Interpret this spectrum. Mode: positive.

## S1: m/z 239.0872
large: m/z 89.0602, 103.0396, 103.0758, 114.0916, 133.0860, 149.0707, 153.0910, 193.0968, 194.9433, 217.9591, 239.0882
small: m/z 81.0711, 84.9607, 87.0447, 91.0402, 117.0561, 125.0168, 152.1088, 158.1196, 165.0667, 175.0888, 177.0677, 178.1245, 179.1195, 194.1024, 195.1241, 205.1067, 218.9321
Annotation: [M+Na]+ of C10H16O5; best candidate, uncertain: Lactone G (AA-DEG), O=C1CCCCC(=O)OCCOCCO1. This ion alone may not settle the call. Observed at 1.1 min.

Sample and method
Sample origin: Homo sapiens
MS platform: Q Exactive
Study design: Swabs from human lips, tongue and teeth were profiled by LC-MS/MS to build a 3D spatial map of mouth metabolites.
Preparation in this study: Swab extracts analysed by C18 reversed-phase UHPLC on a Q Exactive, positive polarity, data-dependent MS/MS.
Method: C18 RP-UHPLC, Q Exactive, positive mode
Material: mouth swab
Title: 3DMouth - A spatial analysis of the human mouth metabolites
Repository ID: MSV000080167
